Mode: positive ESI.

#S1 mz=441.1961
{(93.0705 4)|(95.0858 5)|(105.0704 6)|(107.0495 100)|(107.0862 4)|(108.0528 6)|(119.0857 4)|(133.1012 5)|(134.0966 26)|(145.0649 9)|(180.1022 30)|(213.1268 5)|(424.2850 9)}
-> Fragments with one fitting formula: 134.0966 C9H12N+, 107.0495 C7H7O+, 105.0704 C8H9+, 95.0858 C7H11+. tR 671 s.

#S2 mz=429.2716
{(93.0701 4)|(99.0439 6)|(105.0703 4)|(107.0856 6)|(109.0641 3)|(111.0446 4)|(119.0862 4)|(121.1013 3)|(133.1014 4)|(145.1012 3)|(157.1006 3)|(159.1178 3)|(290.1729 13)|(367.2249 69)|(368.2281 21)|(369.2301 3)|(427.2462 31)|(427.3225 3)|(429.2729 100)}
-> Tentatively Ypaoamide B, COC(=CC(=O)N1C(=O)C=CC1CC(C)C)CCNC(=O)CCCCC(C)(C)C (C23H38N2O4, [M+Na]+). A better scan would help confirm this. tR 654 s.
Peak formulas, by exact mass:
93.0701 = C7H9+
99.0439 = C5H7O2+
105.0703 = C8H9+
107.0856 = C8H11+
109.0641 = C7H9O+
111.0446 = C6H7O2+
121.1013 = C9H13+
133.1014 = C10H13+
145.1012 = C11H13+
157.1006 = C12H13+
367.2249 = C22H32NaO3+ loss of CH6N2O
429.2729 = C23H38N2NaO4+ (precursor)
Structure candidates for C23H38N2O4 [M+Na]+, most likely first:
Ypaoamide B, COC(=CC(=O)N1C(=O)C=CC1CC(C)C)CCNC(=O)CCCCC(C)(C)C: 0.65
other: 0.35

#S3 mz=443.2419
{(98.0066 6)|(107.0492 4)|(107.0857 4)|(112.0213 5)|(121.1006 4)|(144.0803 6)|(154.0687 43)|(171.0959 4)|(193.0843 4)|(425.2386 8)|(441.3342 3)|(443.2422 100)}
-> Tentative composition C26H35O6+. Another ion of the same compound would help confirm this. tR 654 s.

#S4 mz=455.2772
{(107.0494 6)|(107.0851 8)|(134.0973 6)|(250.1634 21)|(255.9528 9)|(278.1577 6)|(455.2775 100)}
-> Tentative composition C26H40NaO5+. Another ion of the same compound would help confirm this. tR 673 s.

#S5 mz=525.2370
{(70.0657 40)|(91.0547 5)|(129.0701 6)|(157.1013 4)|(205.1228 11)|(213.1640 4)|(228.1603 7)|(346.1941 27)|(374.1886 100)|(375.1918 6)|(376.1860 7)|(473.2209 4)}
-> Fragments with one fitting formula: 129.0701 C10H9+, 70.0657 C4H8N+. tR 673 s.

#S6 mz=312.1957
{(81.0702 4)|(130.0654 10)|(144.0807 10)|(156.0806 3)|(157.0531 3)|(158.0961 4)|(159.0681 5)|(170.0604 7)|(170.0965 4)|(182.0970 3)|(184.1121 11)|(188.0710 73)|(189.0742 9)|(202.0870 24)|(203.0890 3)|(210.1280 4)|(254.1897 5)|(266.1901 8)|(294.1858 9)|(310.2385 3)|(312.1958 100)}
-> C20H26NO2+; most likely C20H25NO2 as [M+H]+. No structure assigned. tR 648 s.
Peak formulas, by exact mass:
81.0702 = C6H9+
130.0654 = C9H8N+
144.0807 = C10H10N+
156.0806 = C11H10N+
158.0961 = C11H12N+
170.0604 = C11H8NO+
170.0965 = C12H12N+
184.1121 = C13H14N+
188.0710 = C11H10NO2+
210.1280 = C15H16N+
254.1897 = C18H24N+ loss of C2H2O2
266.1901 = C19H24N+ loss of CH2O2
294.1858 = C20H24NO+ loss of H2O
312.1958 = C20H26NO2+ (precursor)

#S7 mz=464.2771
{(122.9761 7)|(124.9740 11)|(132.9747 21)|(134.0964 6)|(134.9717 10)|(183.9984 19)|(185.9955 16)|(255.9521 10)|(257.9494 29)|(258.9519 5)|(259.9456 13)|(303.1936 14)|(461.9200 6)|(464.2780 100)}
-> The ion is C27H39NNaO4+. Another ion of the same compound would help confirm this. tR 675 s.

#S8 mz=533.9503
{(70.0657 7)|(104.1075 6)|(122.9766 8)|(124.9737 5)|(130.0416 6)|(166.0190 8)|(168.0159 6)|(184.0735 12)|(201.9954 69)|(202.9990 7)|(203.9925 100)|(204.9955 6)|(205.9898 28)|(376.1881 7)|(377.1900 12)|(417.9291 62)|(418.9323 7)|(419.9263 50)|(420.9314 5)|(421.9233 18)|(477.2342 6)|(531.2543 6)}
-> Fragments with one fitting formula: 104.1075 C5H14NO+, 70.0657 C4H8N+. tR 655 s.

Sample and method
Sample origin: Callyspongia (sponge)
Extract: dichloromethane-methanol (1:1)
Setting: Solomon Islands
Method: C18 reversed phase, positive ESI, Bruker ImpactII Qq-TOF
Material: frozen sponge tissue
Study: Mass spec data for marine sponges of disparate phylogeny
